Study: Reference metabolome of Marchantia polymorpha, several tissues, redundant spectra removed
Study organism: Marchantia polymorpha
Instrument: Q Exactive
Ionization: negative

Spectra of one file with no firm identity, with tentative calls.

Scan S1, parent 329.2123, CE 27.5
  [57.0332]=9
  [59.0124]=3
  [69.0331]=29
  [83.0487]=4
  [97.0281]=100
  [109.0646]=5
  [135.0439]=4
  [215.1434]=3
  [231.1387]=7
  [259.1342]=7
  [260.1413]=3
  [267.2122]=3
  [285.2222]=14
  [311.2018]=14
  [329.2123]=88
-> Ion C21H29O3-, likely [M-H]- of C21H30O3; structure open.

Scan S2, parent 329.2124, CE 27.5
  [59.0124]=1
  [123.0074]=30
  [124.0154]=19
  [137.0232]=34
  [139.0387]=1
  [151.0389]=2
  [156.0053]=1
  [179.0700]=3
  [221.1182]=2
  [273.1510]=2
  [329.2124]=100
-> Ion C21H29O3-, likely [M-H]- of C21H30O3; structure open.

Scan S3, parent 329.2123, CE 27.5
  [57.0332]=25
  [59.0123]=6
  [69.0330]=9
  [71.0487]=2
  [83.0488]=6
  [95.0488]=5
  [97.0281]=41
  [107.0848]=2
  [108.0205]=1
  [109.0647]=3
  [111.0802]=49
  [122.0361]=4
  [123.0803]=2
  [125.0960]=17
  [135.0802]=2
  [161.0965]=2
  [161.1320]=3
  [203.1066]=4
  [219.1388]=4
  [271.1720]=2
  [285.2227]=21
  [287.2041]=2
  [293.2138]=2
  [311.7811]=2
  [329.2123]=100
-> Ion C21H29O3-, likely [M-H]- of C21H30O3; structure open.

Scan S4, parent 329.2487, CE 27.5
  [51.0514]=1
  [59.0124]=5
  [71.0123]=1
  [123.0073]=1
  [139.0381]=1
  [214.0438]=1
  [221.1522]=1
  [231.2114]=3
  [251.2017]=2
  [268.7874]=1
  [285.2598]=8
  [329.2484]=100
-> Tentative composition C22H33O2-. This spectrum alone may not be enough to confirm it.

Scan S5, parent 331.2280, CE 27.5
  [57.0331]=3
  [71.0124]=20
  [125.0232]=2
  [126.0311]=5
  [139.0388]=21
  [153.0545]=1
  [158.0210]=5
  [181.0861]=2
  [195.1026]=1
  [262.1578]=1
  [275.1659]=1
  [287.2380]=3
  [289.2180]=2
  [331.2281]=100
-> Ion C21H31O3-, likely [M-H]- of C21H32O3; structure open.

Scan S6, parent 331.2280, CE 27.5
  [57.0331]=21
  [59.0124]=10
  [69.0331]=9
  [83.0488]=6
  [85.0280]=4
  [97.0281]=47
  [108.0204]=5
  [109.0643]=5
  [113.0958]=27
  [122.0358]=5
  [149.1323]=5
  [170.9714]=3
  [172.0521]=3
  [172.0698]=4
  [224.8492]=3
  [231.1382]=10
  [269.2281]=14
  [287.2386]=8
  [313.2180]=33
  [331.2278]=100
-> Ion C21H31O3-, likely [M-H]- of C21H32O3; structure open.

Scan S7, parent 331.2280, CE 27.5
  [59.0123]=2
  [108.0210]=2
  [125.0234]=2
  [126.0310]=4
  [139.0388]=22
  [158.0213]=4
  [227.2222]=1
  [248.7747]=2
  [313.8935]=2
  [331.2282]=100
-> Ion C21H31O3-, likely [M-H]- of C21H32O3; structure open.

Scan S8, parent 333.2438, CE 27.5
  [221.1903]=10
  [273.2232]=3
  [289.2540]=100 = C20H33O- (loss of CO2)
  [290.2587]=4
  [297.2441]=3
  [333.2437]=75 = precursor
-> Ion C21H33O3-, likely [M-H]- of C21H34O3; structure open.
